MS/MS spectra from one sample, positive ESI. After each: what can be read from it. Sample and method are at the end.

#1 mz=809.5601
(809.5598,1.00) [C40H82NaO14+ precursor] (805.6078,0.02) (311.2950,0.01) [C20H39O2+] (89.0602,0.01) [C4H9O2+] (806.6072,0.01) (133.0859,0.01) (177.1123,0.01)
What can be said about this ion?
Likely formula C40H82O14 ([M+Na]+, ion C40H82NaO14+). This ion alone may not settle the call. Confidence 0.72. Elutes at 418 s.

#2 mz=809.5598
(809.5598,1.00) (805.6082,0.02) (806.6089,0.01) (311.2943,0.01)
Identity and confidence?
Tentative composition C40H82NaO14+. This ion alone may not settle the call. Elutes at 419 s.

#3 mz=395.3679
(395.3677,1.00) [C29H47+ precursor] (145.1012,0.19) [C11H13+] (159.1178,0.16) [C12H15+] (133.1006,0.12) (147.1169,0.10) [C11H15+] (81.0707,0.08) [C6H9+] (173.1314,0.06) [C13H17+] (95.0848,0.05) [C7H11+] (255.2100,0.05) [C19H27+] (89.0590,0.04) (157.0994,0.04) (131.0838,0.04) (213.1617,0.04) (119.0853,0.04) [C9H11+] (275.2711,0.04) (143.0840,0.04) (227.1785,0.03) [C17H23+] (117.0691,0.03) [C9H9+] (161.1317,0.03) [C12H17+] (241.1934,0.03) [C18H25+] (107.0866,0.03) (199.1482,0.03) [C15H19+] (109.1014,0.03) [C8H13+] (177.1109,0.03) (160.1189,0.03) (105.0686,0.02) (111.1147,0.02) (123.1161,0.02) [C9H15+]
Which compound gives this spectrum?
Tentative composition C29H47+. Confidence 0.88. Elutes at 419 s.
Chance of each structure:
- Ikshusterol, CCC(CCC(C)C1CCC2C3C(O)C=C4CC(O)CCC4(C)C3CCC12C)C(C)C as [M+H-2H2O]+: 19%
- Stigmast-4-ene-3,6-diol, CCC(CCC(C)C1CCC2C3CC(O)C4=CC(O)CCC4(C)C3CCC12C)C(C)C as [M+H-2H2O]+: 4%
- CCC(CCC(C)C1CCC2C3C=CC4=CC=CCC4(C)C3CCC12C)C(C)C as [M+H]+: 4%
- not listed: 73%

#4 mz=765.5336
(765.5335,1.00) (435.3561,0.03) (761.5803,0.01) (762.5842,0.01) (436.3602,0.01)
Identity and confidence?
Tentative composition C38H78NaO13+. This ion alone may not settle the call. Elutes at 419 s.

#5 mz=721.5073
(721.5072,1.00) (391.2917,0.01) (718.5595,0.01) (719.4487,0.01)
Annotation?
Tentative composition C36H74NaO12+. This ion alone may not settle the call. Elutes at 420 s.

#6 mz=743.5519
(743.5546,1.00) [C38H79O13+ precursor] (89.0597,0.68) [C4H9O2+] (133.0856,0.67) (177.1120,0.35) (329.3055,0.23) [C20H41O3+] (285.2790,0.21) [C18H37O2+] (416.3226,0.16) (283.2621,0.15) [C18H35O2+] (221.1412,0.14) (309.1947,0.14) (311.2918,0.14) (265.1639,0.13) [C12H25O6+] (547.3309,0.12) [C24H51O13+] (85.1020,0.10) [C6H13+] (117.0900,0.10) [C6H13O2+] (483.3651,0.08) (127.1490,0.08) [C9H19+] (353.2161,0.08) [C16H33O8+] (83.0857,0.07) [C6H11+] (740.4808,0.07) (197.2243,0.07) (113.1305,0.07) (284.2664,0.06) (241.2531,0.06) [C16H33O+] (417.3175,0.06) (87.0452,0.06) (441.2655,0.06) (699.5262,0.05) [C36H75O12+]
What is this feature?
Likely formula C38H78O13 ([M+H]+, ion C38H79O13+). Confidence 0.78. Elutes at 421 s.
Chance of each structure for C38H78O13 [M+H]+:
- CCCCCCCCCCCCCCOCCOCCOCCOCCOCCOCCOCCOCCOCCOCCOCCOCCO: 46%
- not listed: 54%

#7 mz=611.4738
(611.4742,1.00) [C32H67O10+ precursor] (89.0597,0.70) [C4H9O2+] (133.0863,0.69) (177.1120,0.44) (285.2794,0.27) [C18H37O2+] (415.2560,0.23) [C18H39O10+] (221.1389,0.20) [C10H21O5+] (329.3050,0.19) [C20H41O3+] (265.1652,0.12) [C12H25O6+] (197.2270,0.11) [C14H29+] (241.2542,0.08) (134.0899,0.08) (330.3080,0.07) (416.2577,0.07) (117.0914,0.06) [C6H13O2+] (127.1481,0.06) [C9H19+] (286.2826,0.06) (309.1931,0.06) (85.1002,0.05) [C6H13+] (178.1173,0.05) (99.1165,0.05) [C7H15+] (87.0444,0.05) [C4H7O2+] (567.4416,0.04) (141.1650,0.04) (90.0632,0.04) (161.1163,0.04) [C8H17O3+] (353.2135,0.03) (373.3335,0.03) [C22H45O4+]
Identity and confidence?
[M+H]+ of C32H66O10; probably CCCCCCCCCCCCCCOCCOCCOCCOCCOCCOCCOCCOCCOCCO or a near isomer. Likely class: Organooxygen compounds. Confidence 0.72. Elutes at 423 s.
Chance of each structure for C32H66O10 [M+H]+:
- CCCCCCCCCCCCCCOCCOCCOCCOCCOCCOCCOCCOCCOCCO: 72%
- not listed: 28%

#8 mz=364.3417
(347.3168,1.00) [C20H43O4+] (151.0964,0.73) [C6H15O4+] (89.0589,0.27) (129.0644,0.18) (348.3213,0.18) (133.0863,0.10) (285.2807,0.07) (250.0884,0.06) (232.0790,0.06) (113.1312,0.04) (107.0714,0.04) (152.1024,0.03) (197.2239,0.03) (125.1299,0.02) (145.0117,0.02)
What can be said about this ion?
Tentative composition C20H46NO4+. This ion alone may not settle the call. Confidence 0.88. Elutes at 430 s.

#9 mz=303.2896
(107.0696,1.00) [C4H11O3+] (89.0602,0.77) (85.1027,0.24) (303.2906,0.13) [C18H39O3+ precursor] (108.0724,0.09) (197.2282,0.08) (241.2530,0.07) [C16H33O+] (99.1191,0.04) (127.1479,0.04) (113.1302,0.04) (149.1288,0.03) (193.0745,0.03) (97.1010,0.02) (183.1440,0.02) (197.1988,0.02) (195.1337,0.02)
Identity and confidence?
Tentative composition C18H39O3+. A better scan would help confirm this. Confidence 0.77. Elutes at 432 s.
Chance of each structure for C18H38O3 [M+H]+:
- 2-(2-tetradecoxyethoxy)ethanol, CCCCCCCCCCCCCCOCCOCCO: 10%
- 2-methoxy-3-tetradecoxypropan-1-ol, CCCCCCCCCCCCCCOCC(CO)OC: 6%
- 2-(2-tetradecan-4-yloxyethoxy)ethanol, CCCCCCCCCCC(CCC)OCCOCCO: 5%
- 2-(2-tetradecan-7-yloxyethoxy)ethanol, CCCCCCCC(CCCCCC)OCCOCCO: 3%
- 2-[2-(8-ethyldodecan-6-yloxy)ethoxy]ethanol, CCCCCC(CC(CC)CCCC)OCCOCCO: 3%
- not listed: 73%

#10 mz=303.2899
(107.0702,1.00) [C4H11O3+] (89.0586,0.63) (303.2927,0.18) [C18H39O3+ precursor] (174.1370,0.11) (85.1012,0.10) [C6H13+] (99.1195,0.10) (239.1548,0.10) (109.1028,0.09) (113.1348,0.09) (169.1953,0.09) [C12H25+] (127.1664,0.08) (238.1671,0.08) (117.9567,0.07) (127.1458,0.07) (114.1358,0.07) (207.1402,0.07) (251.0747,0.07) (121.1096,0.06) (253.1816,0.06) (241.2598,0.06) (90.0612,0.06) (111.1351,0.06) (130.0860,0.05) (301.2733,0.05)
Which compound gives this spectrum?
Tentative composition C18H39O3+. A better scan would help confirm this. Confidence 0.77. Elutes at 433 s.
Chance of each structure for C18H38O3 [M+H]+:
- 2-(2-tetradecoxyethoxy)ethanol, CCCCCCCCCCCCCCOCCOCCO: 10%
- 2-methoxy-3-tetradecoxypropan-1-ol, CCCCCCCCCCCCCCOCC(CO)OC: 6%
- 2-(2-tetradecan-4-yloxyethoxy)ethanol, CCCCCCCCCCC(CCC)OCCOCCO: 5%
- 2-(2-tetradecan-7-yloxyethoxy)ethanol, CCCCCCCC(CCCCCC)OCCOCCO: 3%
- 2-[2-(8-ethyldodecan-6-yloxy)ethoxy]ethanol, CCCCCC(CC(CC)CCCC)OCCOCCO: 3%
- not listed: 73%

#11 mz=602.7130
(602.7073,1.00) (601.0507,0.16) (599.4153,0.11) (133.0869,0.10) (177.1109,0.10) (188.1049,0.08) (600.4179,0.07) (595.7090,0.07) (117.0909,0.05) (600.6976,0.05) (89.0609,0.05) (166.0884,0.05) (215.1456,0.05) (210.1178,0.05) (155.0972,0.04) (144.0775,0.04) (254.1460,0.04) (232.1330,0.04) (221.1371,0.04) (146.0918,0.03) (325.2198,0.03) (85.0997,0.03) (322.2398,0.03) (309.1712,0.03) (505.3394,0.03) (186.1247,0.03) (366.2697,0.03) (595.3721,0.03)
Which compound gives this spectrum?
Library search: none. No confident formula. Small ions: 146.0918 C5H12N3O2+. Elutes at 433 s.

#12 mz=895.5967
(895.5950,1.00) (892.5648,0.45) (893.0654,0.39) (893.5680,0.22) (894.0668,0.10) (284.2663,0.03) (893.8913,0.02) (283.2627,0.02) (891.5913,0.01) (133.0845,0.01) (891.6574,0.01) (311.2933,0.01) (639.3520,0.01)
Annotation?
Tentative composition C44H88NaO16+. This ion alone may not settle the call. Elutes at 434 s.

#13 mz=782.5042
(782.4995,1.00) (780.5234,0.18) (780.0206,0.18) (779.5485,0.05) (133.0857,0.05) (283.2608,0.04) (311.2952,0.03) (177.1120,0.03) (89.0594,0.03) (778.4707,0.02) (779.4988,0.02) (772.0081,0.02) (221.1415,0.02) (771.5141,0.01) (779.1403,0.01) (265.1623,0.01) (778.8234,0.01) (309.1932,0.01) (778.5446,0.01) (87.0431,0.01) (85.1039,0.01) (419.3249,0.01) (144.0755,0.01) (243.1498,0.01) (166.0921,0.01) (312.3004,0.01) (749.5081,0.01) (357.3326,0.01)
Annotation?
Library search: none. No confident formula. Small ions: 89.0594 C4H9O2+, 87.0431 C4H7O2+. Possible markers: 89.0594 (polyethylene glycol unit). Elutes at 437 s.

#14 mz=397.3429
(131.0814,1.00) [C5H11N2O2+] (397.3430,0.94) [C23H45N2O3+ precursor] (114.0547,0.34) [C5H8NO2+] (132.0842,0.05) (113.0709,0.05) [C5H9N2O+]
What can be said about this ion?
Likely formula C23H44N2O3 ([M+H]+, ion C23H45N2O3+). Confidence 0.79. Elutes at 440 s.
Chance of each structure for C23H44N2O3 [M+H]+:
- CCCCCCCCCCCCCCCCCC(=O)NCCN1CCOC1=O (in silico): 16%
- not listed: 84%

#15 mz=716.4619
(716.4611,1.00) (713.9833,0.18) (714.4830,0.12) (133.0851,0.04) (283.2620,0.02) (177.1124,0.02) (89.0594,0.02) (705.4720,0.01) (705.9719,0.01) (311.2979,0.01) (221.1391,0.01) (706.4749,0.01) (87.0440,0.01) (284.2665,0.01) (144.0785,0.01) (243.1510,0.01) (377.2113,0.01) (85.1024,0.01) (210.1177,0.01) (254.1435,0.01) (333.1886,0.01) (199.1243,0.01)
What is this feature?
Tentative composition C34H70NO12S+. A better scan would help confirm this. Elutes at 441 s.

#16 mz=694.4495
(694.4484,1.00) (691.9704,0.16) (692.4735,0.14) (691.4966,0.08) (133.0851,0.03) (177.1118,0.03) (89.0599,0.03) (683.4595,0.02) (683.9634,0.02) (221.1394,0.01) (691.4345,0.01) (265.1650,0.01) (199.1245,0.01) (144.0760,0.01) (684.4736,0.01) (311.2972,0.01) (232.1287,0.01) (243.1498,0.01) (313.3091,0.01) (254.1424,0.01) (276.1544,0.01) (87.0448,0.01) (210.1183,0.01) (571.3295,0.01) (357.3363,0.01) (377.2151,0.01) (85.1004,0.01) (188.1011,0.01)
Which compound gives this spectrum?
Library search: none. No confident formula. Small ions: 144.0760 C5H10N3O2+, 89.0599 C4H9O2+. Possible markers: 89.0599 (polyethylene glycol unit). Elutes at 441 s.

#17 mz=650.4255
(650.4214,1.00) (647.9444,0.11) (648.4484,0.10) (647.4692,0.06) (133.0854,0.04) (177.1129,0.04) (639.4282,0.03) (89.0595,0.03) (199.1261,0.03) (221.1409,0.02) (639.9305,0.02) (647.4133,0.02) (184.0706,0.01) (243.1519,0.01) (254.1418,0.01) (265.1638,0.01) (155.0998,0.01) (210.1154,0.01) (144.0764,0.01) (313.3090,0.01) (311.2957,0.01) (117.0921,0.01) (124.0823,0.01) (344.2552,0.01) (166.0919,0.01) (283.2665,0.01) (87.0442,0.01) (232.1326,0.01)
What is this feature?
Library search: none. No confident formula. Small ions: 89.0595 C4H9O2+, 87.0442 C4H7O2+. Possible markers: 89.0595 (polyethylene glycol unit). Elutes at 443 s.

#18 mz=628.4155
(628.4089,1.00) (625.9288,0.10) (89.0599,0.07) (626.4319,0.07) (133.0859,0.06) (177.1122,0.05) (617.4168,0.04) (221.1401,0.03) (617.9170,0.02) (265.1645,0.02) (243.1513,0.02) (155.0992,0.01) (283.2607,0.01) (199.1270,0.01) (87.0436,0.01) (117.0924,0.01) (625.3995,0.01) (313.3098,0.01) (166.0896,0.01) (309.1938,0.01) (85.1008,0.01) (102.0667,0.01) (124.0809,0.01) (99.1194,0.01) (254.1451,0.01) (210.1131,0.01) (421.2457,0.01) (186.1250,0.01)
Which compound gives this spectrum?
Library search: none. No confident formula. Small ions: 89.0599 C4H9O2+, 87.0436 C4H7O2+, 85.1008 C6H13+. Possible markers: 89.0599 (polyethylene glycol unit). Elutes at 444 s.

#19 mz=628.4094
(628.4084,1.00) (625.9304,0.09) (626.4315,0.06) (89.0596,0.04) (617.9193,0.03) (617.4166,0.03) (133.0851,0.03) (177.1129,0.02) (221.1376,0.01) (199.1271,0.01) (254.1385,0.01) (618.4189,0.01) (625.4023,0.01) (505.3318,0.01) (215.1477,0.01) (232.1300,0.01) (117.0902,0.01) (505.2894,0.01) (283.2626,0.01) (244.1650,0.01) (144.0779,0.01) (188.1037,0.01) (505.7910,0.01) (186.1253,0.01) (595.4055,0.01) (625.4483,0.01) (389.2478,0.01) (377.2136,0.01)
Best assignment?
Tentative composition C30H62NO10S+. A better scan would help confirm this. Elutes at 445 s.
